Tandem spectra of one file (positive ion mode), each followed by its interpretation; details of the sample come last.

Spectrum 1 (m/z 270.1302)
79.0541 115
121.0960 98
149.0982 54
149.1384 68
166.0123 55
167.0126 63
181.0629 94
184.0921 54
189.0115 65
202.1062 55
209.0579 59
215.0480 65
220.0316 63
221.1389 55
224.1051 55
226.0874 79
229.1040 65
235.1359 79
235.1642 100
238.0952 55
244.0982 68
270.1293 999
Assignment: Tentative composition C11H21NNaO5+. This ion alone may not settle the call. It comes off at 2.4 min.

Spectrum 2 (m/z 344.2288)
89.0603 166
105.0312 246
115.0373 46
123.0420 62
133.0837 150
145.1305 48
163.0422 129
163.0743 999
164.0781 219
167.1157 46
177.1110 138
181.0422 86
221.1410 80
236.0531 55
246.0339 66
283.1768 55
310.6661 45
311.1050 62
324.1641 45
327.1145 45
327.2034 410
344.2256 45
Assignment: Tentative composition C14H34NO8+. This scan alone may not settle the call. It comes off at 2.1 min.

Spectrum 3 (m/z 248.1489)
116.0319 42
118.0850 999 C5H12NO2+ (C6H10O3 lost)
119.0861 39
128.0690 43 C6H10NO2+ (C5H12O3 lost)
142.0355 22
142.0883 47
144.0668 83
147.0854 20
184.0950 75 C9H14NO3+ (C2H8O2 lost)
202.1070 316 C9H16NO4+ (C2H6O lost)
209.0984 22
212.1273 65 C11H18NO3+ (2 H2O lost)
215.0268 35
222.1338 25
230.1387 142
248.1478 627 C11H22NO5+ (precursor)
Assignment: Likely formula C11H21NO5 ([M+H]+, ion C11H22NO5+). This scan alone may not settle the call. Confidence 0.78. It comes off at 2.4 min.

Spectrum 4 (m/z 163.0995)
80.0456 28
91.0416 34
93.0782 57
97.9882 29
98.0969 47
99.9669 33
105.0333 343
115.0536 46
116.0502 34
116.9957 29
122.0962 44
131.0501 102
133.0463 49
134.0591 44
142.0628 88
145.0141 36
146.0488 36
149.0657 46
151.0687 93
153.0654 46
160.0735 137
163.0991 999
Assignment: By mass alone: 122.0962 C8H12N+. Formula: undetermined. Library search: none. It comes off at 2.3 min.

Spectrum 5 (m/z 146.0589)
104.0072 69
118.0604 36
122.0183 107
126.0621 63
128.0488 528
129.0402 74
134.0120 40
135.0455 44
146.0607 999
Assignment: Losses from the precursor: H2O to 128.0488. By mass alone: 128.0488 C9H6N+. Formula: undetermined. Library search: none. It comes off at 2.2 min.

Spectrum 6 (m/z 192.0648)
118.0620 28
128.0488 61 C9H6N+ (CH2O2 + H2O lost)
146.0591 999 C9H8NO+ (CH2O2 lost)
147.0619 57
174.0546 245 C10H8NO2+ (H2O lost)
192.0641 178 C10H10NO3+ (precursor)
Assignment: Likely (2-oxo-2,3-dihydro-1H-indol-3-yl)acetic acid, O=C(O)CC1C(O)=Nc2ccccc21 (C10H9NO3, [M+H]+). Likely class: Indoles and derivatives. Confidence 0.78. It comes off at 2.2 min.
Ranked candidates for C10H9NO3 [M+H]+: (2-oxo-2,3-dihydro-1H-indol-3-yl)acetic acid, O=C(O)CC1C(O)=Nc2ccccc21: 0.78; 4-hydroxy-1,2-dihydroquinoline-2-carboxylic acid, O=C(O)C1C=C(O)c2ccccc2N1: 0.03; something else: 0.19

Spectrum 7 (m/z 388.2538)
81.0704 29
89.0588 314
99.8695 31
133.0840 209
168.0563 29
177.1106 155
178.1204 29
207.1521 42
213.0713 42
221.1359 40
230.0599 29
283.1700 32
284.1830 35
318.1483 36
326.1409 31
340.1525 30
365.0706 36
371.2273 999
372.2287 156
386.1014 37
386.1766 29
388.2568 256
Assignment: Tentative composition C16H38NO9+. This scan alone may not settle the call. It comes off at 2.3 min.

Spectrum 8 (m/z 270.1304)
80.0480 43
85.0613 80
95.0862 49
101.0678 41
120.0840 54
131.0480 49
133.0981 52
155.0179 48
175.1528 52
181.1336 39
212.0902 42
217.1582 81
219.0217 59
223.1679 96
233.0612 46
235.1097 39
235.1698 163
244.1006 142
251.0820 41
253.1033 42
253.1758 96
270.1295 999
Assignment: Tentative composition C11H21NNaO5+. This ion alone may not settle the call. It comes off at 2.4 min.

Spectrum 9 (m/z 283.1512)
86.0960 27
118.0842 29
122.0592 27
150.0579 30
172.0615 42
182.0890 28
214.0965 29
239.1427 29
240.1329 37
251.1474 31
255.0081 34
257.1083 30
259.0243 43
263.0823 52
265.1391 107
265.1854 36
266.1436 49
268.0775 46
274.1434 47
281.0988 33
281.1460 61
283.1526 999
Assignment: Losses from the precursor: H2O to 265.1391. By mass alone: 122.0592 C7H8NO+, 86.0960 C5H12N+. Often a marker: 86.0960 (leucine or isoleucine immonium); isomers are possible. Formula: undetermined. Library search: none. It comes off at 2.3 min.

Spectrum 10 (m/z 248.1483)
87.0832 33
102.0516 50
103.1053 37
116.0411 53
118.0855 999 C5H12NO2+ (C6H10O3 lost)
119.0880 57
124.0730 40
143.0869 49
144.0652 85 C6H10NO3+ (C5H12O2 lost)
160.0934 43
174.1120 33
184.0882 45
202.1063 237 C9H16NO4+ (C2H6O lost)
203.0459 33
203.1073 33
204.1467 33
212.1228 41
215.0199 40
227.0228 37
230.1416 263
231.1375 59
248.1489 707 C11H22NO5+ (precursor)
Assignment: Likely formula C11H21NO5 ([M+H]+, ion C11H22NO5+). This scan alone may not settle the call. Confidence 0.73. It comes off at 2.4 min.

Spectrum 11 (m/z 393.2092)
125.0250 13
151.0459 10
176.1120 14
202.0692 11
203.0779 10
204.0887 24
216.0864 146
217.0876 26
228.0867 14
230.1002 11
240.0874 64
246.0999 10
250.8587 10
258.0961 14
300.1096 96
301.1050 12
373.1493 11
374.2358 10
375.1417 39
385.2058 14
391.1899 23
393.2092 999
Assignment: Ion formula C16H34NaO9+; adduct and structure open. This ion alone may not settle the call. It comes off at 2.3 min.

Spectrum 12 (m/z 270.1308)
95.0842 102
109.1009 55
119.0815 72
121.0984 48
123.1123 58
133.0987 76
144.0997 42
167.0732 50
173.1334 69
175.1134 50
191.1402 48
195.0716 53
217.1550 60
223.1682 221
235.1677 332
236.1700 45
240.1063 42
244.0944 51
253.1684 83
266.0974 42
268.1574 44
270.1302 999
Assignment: Tentative composition C11H21NNaO5+. This ion alone may not settle the call. It comes off at 2.4 min.

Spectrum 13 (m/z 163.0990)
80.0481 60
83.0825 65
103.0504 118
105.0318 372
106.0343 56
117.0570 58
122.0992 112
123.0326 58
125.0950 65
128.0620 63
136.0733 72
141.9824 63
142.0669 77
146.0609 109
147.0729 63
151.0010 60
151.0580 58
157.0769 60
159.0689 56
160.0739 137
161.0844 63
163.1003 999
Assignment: Losses from the precursor: H2O + NH3 to 128.0620, C2H6O to 117.0570. Formula: undetermined. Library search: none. It comes off at 2.4 min.

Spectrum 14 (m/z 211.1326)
84.9577 92
93.0738 64
95.0480 158 C6H7O+ (C6H12O2 lost)
99.0429 173 C5H7O2+ (C7H12O lost)
105.0327 792 C7H5O+ (C5H14O2 lost)
106.0404 73
123.0805 53 C8H11O+ (C4H8O2 lost)
130.0449 66
137.0958 60 C9H13O+ (C3H6O2 lost)
139.0842 64
149.0584 999 C9H9O2+ (C3H10O lost)
150.0624 105
152.1044 66
153.0891 178
164.9941 81
166.0271 56
169.1226 111
170.9074 71
188.1315 62
193.1253 103
194.0578 56
204.9417 56
Assignment: Likely formula C12H18O3 ([M+H]+, ion C12H19O3+). This scan alone may not settle the call. Confidence 0.92. It comes off at 2.2 min.

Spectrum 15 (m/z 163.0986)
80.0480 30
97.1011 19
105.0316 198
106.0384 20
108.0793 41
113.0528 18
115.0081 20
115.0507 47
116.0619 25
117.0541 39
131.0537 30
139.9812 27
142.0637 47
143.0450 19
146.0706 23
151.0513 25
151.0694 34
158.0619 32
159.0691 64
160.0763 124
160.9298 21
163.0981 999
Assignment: Losses from the precursor: NH3 to 146.0706. By mass alone: 146.0706 C8H8N3+, 97.1011 C7H13+. Formula: undetermined. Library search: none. It comes off at 2.3 min.

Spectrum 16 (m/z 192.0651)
128.0465 76
131.9745 39
132.0454 47
137.0470 22
139.9869 32
144.1125 22
146.0589 999 C9H8NO+ (CH2O2 lost)
147.0640 33
151.0739 20
174.0536 301 C10H8NO2+ (H2O lost)
175.0592 39
192.0663 195 C10H10NO3+ (precursor)
Assignment: [M+H]+ of C10H9NO3; best candidate, uncertain: (2-oxo-2,3-dihydro-1H-indol-3-yl)acetic acid, O=C(O)CC1C(O)=Nc2ccccc21. This scan alone may not settle the call. Confidence 0.57. It comes off at 2.2 min.
Ranked candidates for C10H9NO3 [M+H]+: (2-oxo-2,3-dihydro-1H-indol-3-yl)acetic acid, O=C(O)CC1C(O)=Nc2ccccc21: 0.57; 5-hydroxyindole-3-acetic acid, O=C(O)Cc1c[nH]c2ccc(O)cc12: 0.04; something else: 0.39

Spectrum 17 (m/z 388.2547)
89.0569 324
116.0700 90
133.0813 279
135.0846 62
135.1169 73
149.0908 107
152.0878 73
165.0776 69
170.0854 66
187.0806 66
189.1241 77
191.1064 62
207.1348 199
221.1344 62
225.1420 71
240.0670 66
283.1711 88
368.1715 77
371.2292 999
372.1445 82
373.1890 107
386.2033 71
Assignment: Tentative composition C16H38NO9+. This scan alone may not settle the call. It comes off at 2.3 min.

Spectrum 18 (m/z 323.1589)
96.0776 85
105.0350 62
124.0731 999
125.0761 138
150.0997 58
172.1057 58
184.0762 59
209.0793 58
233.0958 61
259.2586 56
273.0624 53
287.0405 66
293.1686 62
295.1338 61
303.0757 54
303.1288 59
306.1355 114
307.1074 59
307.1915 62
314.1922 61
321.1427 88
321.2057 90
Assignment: Tentative composition C16H23N2O5+. This scan alone may not settle the call. Much of the strong signal is not assigned to this ion. It comes off at 2.4 min.

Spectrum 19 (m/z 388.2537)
89.0606 82
105.0232 53
123.0467 54
133.0838 277
149.0573 75
170.0830 58
177.1113 136 C8H17O4+ (piece *CCOCCOCCOCCO)
220.0124 62
229.1710 53
232.0547 61
239.1203 54
244.1405 54
288.1046 59
295.0975 59
351.1741 67
367.0929 54
371.1608 64
371.2268 999 C16H35O9+ (NH3 lost)
372.2292 162
386.1505 61
386.2193 70
388.2545 200 C16H38NO9+ (precursor)
Assignment: Likely Octaethylene glycol, OCCOCCOCCOCCOCCOCCOCCOCCO (C16H34O9, [M+NH4]+). This scan alone may not settle the call. Confidence 0.78. It comes off at 2.3 min.
Ranked candidates for C16H34O9 [M+NH4]+: Octaethylene glycol, OCCOCCOCCOCCOCCOCCOCCOCCO: 0.78; something else: 0.22

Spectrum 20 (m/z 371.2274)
89.0586 716 C4H9O2+
127.0363 77
133.0852 849 C6H13O3+
134.0890 76
177.0895 66 C11H13O2+ (C5H22O7 lost)
177.1119 690 C8H17O4+ (C8H18O5 lost)
206.0864 57
219.1084 55
221.1348 235
229.0784 57
239.1474 57 C10H23O6+ (C6H12O3 lost)
265.1647 130
280.1286 55
283.1734 111 C12H27O7+ (C4H8O2 lost)
300.9859 55
319.1066 57
327.1974 134
351.2174 54
354.2062 61
369.1384 77
369.1942 112
371.2243 999 C16H35O9+ (precursor)
Assignment: Ion formula C16H35O9+; adduct and structure open. This scan alone may not settle the call. Confidence 0.97. It comes off at 2.3 min.

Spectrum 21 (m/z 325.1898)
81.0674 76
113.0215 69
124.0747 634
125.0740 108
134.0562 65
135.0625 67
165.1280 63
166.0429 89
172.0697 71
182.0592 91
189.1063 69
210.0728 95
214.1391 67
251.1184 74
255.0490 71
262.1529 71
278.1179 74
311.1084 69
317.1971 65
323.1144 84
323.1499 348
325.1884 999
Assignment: Tentative composition C20H25N2O2+. This scan alone may not settle the call. It comes off at 2.3 min.

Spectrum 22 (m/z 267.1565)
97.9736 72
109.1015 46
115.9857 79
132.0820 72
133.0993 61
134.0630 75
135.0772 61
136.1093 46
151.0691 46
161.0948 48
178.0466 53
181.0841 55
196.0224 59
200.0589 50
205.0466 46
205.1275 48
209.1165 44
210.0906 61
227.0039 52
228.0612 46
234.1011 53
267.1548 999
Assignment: Ion formula C13H24NaO4+; adduct and structure open. This scan alone may not settle the call. It comes off at 2.4 min.

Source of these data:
Sample origin: Homo sapiens
Instrument: maXis
Material: feces
Study: Danone fermentation study
Tags: fecal, fermentation, fermented foods
Repository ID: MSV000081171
